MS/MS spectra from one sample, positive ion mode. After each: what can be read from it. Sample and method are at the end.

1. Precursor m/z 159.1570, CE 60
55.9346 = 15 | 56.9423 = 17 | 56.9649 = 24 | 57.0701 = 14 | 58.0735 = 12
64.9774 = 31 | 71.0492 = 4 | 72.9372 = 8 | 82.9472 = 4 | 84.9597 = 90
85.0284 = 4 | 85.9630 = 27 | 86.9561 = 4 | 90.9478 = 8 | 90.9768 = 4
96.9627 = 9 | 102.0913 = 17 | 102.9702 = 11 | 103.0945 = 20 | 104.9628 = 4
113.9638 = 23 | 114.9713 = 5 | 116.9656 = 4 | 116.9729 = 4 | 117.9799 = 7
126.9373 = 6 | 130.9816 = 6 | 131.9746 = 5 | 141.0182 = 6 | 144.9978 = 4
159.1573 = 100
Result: No confident match or formula. The spectrum may be mixed. RT = 7.7 min

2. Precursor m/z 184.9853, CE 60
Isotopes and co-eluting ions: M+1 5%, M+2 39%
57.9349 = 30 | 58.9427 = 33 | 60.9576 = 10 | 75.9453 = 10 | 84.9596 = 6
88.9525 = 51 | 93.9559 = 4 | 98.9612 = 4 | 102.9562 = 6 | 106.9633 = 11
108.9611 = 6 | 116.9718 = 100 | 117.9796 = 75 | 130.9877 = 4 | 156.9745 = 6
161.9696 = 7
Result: Likely inorganic or metal-containing ion. Estimated probability 0.65. RT = 7.7 min

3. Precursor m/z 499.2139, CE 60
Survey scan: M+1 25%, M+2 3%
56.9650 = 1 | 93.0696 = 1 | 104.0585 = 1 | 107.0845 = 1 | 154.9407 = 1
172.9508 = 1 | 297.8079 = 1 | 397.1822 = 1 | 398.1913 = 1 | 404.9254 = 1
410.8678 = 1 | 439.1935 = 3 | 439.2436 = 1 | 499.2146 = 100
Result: Losses from the precursor: C2H4O2 to 439.1935. Small ions: 93.0696 C7H9+. RT = 7.8 min

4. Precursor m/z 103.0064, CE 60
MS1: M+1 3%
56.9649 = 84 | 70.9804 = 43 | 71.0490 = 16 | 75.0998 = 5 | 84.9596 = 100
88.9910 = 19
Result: Likely inorganic or metal-containing ion. Estimated probability 0.80. RT = 7.8 min

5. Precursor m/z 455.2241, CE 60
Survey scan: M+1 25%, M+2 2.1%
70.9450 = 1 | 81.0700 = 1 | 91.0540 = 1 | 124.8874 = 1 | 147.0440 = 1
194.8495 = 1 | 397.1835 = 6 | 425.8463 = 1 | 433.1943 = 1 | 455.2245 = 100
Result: Formula candidates: C21H36NaO9+ 0.50. If right, neutral C21H36O9, [M+Na]+. If C21H36NaO9+: peaks explained: 397.1835 C18H30NaO8+, 147.0440 C9H7O2+, 91.0540 C7H7+, 81.0700 C6H9+. RT = 7.8 min

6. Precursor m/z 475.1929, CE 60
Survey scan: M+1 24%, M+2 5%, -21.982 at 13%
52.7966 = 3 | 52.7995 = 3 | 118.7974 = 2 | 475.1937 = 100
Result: Best ion formula, uncertain: C23H32NaO9+. This ion alone may not settle the call. RT = 7.8 min

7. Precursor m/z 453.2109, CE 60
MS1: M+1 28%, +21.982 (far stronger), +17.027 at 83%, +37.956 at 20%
65.0385 = 12 <C5H5+> | 69.0335 = 4 <C4H5O+> | 81.0333 = 5 <C5H5O+> | 85.0284 = 5 <C4H5O2+> | 95.0490 = 10 <C6H7O+>
107.0852 = 6 <C8H11+> | 111.0442 = 5 <C6H7O2+> | 121.0284 = 100 <C7H5O2+> | 121.0393 = 13 | 139.0389 = 11 <C7H7O3+>
265.0710 = 5 <C13H13O6+ (C10H20O3 lost)>
Result: Best ion formula, uncertain: C23H33O9+. Estimated probability 0.81. RT = 7.8 min

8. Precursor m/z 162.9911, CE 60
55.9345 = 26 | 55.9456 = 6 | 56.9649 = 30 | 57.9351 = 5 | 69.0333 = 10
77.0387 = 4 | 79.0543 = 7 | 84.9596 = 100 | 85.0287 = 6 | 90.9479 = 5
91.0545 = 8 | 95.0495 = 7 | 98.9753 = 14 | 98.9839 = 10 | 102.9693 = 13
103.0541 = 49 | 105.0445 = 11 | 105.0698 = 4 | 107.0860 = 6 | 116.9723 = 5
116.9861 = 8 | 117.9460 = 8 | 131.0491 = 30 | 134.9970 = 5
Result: Likely inorganic or metal-containing ion. This scan alone may not settle the call. Estimated probability 0.78. The spectrum may be mixed. RT = 7.9 min

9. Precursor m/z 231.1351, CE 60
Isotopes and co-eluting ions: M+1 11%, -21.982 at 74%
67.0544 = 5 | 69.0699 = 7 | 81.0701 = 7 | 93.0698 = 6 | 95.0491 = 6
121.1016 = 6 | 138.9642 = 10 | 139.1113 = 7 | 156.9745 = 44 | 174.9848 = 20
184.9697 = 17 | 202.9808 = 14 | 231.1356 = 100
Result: Composition C13H20NaO2+; not identified further. This ion alone may not settle the call. Some main peaks are unassigned, so the spectrum may be mixed. RT = 7.9 min

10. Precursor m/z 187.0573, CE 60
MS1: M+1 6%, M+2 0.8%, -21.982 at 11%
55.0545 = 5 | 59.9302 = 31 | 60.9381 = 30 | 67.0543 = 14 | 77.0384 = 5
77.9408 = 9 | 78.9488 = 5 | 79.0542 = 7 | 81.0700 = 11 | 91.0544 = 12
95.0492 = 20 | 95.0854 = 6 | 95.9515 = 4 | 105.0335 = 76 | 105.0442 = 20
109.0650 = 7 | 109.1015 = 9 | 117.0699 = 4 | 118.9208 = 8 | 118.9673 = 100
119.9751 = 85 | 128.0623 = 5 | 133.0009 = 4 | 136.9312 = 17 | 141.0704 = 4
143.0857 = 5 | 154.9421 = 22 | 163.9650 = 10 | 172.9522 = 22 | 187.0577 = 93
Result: Likely inorganic or metal-containing ion. Estimated probability 0.80. RT = 7.9 min

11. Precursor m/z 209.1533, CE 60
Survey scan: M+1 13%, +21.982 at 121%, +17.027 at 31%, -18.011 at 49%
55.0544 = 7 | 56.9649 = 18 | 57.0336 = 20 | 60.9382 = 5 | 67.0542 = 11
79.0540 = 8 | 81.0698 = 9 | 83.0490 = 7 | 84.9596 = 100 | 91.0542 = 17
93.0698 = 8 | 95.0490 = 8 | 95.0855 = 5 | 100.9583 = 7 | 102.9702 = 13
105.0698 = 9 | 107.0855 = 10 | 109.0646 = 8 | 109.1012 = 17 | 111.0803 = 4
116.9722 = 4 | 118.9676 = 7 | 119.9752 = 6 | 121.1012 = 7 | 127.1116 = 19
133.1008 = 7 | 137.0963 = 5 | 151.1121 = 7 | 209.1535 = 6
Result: Composition C13H21O2+; not identified further. Some main peaks are unassigned, so the spectrum may be mixed. RT = 7.9 min

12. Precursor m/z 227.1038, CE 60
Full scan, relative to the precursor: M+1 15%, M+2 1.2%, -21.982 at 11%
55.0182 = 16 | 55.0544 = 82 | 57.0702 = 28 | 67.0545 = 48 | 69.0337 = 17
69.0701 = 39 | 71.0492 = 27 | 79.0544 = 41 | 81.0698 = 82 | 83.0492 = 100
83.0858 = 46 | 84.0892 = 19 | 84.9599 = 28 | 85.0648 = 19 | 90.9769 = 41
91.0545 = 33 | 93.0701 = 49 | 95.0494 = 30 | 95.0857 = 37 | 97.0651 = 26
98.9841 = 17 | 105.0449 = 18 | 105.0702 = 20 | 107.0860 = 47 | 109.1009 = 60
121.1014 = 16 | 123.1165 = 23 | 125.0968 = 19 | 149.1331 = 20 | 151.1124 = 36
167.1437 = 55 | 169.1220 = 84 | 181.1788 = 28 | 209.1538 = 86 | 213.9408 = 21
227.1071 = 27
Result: Small ions: 123.1165 C9H15+, 121.1014 C9H13+, 109.1009 C8H13+, 105.0702 C8H9+, 105.0449 C6H5N2+, 97.0651 C6H9O+, 95.0857 C7H11+, 95.0494 C6H7O+, 93.0701 C7H9+, 91.0545 C7H7+, 85.0648 C5H9O+, 83.0858 C6H11+, 83.0492 C5H7O+, 81.0698 C6H9+, 79.0544 C6H7+, 71.0492 C4H7O+, 69.0701 C5H9+, 69.0337 C4H5O+, 67.0545 C5H7+, 57.0702 C4H9+, 55.0544 C4H7+, 55.0182 C3H3O+. RT = 7.9 min

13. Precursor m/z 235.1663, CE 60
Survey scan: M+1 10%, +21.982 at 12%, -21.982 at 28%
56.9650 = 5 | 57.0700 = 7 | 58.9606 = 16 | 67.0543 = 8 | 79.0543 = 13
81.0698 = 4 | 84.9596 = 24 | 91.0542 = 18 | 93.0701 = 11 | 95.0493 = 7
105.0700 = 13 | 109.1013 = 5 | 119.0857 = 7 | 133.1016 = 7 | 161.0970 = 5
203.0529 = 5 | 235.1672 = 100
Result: Small ions: 109.1013 C8H13+, 81.0698 C6H9+, 67.0543 C5H7+, 57.0700 C4H9+. RT = 7.9 min

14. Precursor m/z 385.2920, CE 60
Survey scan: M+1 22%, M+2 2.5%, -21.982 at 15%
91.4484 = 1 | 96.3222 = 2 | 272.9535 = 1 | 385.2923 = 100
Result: Composition C20H42NaO5+; not identified further. This ion alone may not settle the call. RT = 8.0 min

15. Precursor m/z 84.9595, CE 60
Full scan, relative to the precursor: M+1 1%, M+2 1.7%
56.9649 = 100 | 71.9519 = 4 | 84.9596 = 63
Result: Likely inorganic or metal-containing ion. Estimated probability 0.80. RT = 8.1 min

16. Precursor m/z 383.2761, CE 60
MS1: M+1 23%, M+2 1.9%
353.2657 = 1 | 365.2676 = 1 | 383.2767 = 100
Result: Best ion formula, uncertain: C20H40NaO5+. RT = 8.1 min

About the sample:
Organism: Quercus ilex
Mass spectrometer: Thermo Q Exactive Orbitrap
Study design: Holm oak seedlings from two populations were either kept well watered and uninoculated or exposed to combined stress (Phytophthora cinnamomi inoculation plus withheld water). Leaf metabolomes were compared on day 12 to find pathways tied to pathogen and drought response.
Sample metadata: treatment: combined stress (P. cinnamomi inoculation plus drought); material: leaf; time: day 12; method: positive mode; chromatography: Reversed phase; ACQUITY UPLC BEH C18 (100 x 2.1mm,1.7um)
Study: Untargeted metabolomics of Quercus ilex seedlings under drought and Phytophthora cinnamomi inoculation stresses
